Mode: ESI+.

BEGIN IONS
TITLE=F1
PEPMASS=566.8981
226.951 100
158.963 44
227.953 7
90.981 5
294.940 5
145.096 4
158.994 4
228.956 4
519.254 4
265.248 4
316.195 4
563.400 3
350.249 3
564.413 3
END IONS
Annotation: Likely inorganic or metal-containing ion. Retention 2274 s.

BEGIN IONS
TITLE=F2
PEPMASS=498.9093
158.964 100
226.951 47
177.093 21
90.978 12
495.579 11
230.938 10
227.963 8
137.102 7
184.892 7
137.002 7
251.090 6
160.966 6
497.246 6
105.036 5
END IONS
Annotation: Likely inorganic or metal-containing ion. Retention 2274 s.

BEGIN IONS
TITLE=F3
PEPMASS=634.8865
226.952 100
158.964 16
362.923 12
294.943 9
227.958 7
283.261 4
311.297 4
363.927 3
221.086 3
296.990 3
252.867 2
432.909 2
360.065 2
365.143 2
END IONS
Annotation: Likely inorganic or metal-containing ion. Retention 2274 s.

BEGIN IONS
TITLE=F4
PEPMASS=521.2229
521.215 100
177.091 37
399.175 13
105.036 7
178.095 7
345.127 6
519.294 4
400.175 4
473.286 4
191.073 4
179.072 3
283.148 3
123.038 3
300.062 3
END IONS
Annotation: C28H34NaO8+; most likely C28H34O8 as [M+Na]+. No structure assigned. A better scan would help confirm this. Retention 2275 s.
Fragment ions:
  521.215 C28H34NaO8+ precursor
  399.175 C21H28NaO6+
  177.091 C11H13O2+
Ranked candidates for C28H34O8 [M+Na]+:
  CC(COC(=O)CCCCC(=O)OCC(C)COC(=O)c1ccccc1)COC(=O)c1ccccc1 (in silico): 0.10
  other: 0.90

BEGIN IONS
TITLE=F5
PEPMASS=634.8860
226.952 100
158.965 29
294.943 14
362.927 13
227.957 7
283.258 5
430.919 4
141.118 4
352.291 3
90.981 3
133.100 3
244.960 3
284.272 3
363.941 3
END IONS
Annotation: Likely inorganic or metal-containing ion. Retention 2275 s.

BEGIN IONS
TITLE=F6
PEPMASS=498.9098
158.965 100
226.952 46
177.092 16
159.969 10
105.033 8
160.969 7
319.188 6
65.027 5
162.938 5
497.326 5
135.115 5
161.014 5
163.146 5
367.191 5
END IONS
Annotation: Likely inorganic or metal-containing ion. Retention 2275 s.

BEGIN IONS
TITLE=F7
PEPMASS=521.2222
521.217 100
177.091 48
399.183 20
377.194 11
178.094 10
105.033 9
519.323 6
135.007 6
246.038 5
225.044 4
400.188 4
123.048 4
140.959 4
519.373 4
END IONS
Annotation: Best ion formula, uncertain: C28H34NaO8+. Retention 2276 s.
Fragment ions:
  521.217 C28H34NaO8+ precursor
  399.183 C23H27O6+
  177.091 C11H13O2+

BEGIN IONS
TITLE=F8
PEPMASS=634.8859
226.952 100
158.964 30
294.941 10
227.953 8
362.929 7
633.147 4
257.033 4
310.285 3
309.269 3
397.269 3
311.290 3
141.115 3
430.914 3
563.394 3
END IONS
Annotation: Likely inorganic or metal-containing ion. Retention 2277 s.

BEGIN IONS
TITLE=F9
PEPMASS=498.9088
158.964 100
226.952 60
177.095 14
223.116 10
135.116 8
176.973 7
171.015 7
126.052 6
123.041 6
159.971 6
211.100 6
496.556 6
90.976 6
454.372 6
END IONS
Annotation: Likely inorganic or metal-containing ion. Retention 2277 s.

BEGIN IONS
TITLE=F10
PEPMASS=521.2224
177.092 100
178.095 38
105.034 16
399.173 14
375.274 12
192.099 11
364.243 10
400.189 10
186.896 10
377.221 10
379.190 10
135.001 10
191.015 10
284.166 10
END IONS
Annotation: Best ion formula, uncertain: C28H34NaO8+. Retention 2278 s.
Fragment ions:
  177.092 C11H13O2+
  105.034 C7H5O+

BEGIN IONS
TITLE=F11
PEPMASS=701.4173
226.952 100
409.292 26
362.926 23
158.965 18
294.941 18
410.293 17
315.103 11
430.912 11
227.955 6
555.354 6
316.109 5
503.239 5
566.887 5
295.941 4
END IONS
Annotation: Composition C34H62NaO13+; not identified further. Much of the strong signal is not assigned to this ion. Retention 2278 s.

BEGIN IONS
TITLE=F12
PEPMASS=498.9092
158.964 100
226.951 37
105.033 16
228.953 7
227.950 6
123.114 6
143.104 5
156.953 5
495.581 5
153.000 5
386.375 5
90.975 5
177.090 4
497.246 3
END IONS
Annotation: Likely inorganic or metal-containing ion. Retention 2278 s.

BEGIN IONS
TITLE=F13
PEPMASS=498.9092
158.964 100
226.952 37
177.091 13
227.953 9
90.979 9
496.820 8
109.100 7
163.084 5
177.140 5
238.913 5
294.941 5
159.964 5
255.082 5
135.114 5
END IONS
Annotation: Likely inorganic or metal-containing ion. Retention 2279 s.

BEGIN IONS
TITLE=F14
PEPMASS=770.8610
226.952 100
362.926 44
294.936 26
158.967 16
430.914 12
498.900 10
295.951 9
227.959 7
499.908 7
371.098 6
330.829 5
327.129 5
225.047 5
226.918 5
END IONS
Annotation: Likely salt cluster ion: C11H7O18F6Na10+. Retention 2280 s.

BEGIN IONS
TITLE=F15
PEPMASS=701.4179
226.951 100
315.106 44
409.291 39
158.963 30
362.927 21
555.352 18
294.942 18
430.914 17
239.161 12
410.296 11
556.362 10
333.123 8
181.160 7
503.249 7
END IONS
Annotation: Composition C34H62NaO13+; not identified further. Retention 2281 s.

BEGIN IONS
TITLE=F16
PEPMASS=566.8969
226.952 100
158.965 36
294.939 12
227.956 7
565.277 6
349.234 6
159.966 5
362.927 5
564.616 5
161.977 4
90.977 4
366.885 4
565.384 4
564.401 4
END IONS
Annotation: Likely inorganic or metal-containing ion. Retention 2281 s.

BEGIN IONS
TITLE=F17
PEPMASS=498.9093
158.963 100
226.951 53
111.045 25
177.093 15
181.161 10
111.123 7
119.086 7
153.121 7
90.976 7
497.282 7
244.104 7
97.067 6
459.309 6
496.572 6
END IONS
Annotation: Likely inorganic or metal-containing ion. Retention 2281 s.

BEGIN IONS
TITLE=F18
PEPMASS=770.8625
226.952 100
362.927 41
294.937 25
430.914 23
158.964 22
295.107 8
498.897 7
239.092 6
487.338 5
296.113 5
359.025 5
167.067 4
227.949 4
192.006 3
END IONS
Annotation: Likely salt cluster ion: C11H7O18F6Na10+. Retention 2281 s.

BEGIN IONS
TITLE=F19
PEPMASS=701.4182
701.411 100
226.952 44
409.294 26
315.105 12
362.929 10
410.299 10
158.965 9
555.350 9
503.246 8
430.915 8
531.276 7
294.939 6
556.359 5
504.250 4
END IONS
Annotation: Composition C34H62NaO13+; not identified further. Class: Fatty Acyls. Retention 2282 s.
Fragment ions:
  701.411 C34H62NaO13+ precursor
  555.350 C28H52NaO9+

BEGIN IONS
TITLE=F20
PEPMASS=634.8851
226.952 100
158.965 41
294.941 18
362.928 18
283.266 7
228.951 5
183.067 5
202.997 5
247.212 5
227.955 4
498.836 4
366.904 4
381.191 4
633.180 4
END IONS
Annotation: Likely inorganic or metal-containing ion. Retention 2282 s.

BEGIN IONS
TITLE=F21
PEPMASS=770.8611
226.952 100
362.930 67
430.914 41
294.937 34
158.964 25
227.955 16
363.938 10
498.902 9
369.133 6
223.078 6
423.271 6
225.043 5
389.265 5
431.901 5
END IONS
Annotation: Likely salt cluster ion: C11H7O18F6Na10+. A better scan would help confirm this. Retention 2283 s.

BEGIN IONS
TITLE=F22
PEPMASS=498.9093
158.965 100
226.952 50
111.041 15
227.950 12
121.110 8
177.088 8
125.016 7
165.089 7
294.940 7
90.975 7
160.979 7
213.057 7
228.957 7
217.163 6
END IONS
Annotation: Likely inorganic or metal-containing ion. Retention 2284 s.

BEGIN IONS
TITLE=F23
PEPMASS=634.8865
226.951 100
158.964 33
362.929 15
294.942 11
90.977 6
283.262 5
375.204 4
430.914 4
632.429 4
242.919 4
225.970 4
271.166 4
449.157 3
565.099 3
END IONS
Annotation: Likely inorganic or metal-containing ion. Retention 2284 s.

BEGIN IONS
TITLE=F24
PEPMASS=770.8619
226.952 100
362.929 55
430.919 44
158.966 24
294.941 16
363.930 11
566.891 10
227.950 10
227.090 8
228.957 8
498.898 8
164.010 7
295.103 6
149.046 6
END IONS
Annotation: Likely salt cluster ion: C11H7O18F6Na10+. Retention 2284 s.

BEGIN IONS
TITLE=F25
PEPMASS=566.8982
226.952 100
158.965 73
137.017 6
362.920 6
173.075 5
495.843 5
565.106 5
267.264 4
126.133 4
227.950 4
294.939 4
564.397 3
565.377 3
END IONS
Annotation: Likely inorganic or metal-containing ion. Retention 2285 s.

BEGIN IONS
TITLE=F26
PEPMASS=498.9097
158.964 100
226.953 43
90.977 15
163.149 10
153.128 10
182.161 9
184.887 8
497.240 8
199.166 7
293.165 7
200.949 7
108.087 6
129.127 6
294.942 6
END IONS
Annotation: Likely inorganic or metal-containing ion. Retention 2285 s.

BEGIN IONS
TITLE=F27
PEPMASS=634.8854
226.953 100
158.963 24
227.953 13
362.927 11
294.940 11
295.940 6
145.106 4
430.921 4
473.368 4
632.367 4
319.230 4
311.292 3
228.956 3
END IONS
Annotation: Likely inorganic or metal-containing ion. Retention 2285 s.

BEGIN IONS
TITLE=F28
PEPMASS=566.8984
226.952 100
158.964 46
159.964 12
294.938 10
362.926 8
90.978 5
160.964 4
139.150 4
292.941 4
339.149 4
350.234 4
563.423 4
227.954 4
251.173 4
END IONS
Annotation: Likely inorganic or metal-containing ion. Retention 2287 s.

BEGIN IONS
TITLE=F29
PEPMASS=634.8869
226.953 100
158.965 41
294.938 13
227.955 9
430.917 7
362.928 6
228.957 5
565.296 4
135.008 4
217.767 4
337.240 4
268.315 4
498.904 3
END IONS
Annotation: Likely inorganic or metal-containing ion. Retention 2287 s.

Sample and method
Organism: Pseudomonas aeruginosa
Mass spectrometer: maXis
Preparation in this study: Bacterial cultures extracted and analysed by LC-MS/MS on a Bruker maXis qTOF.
Strain: PAO1 phzF2 transposon mutant
Genotype: phzF2 transposon insertion mutant
Title: Paeruginosa PAO1 - PhzF2 metabolomics
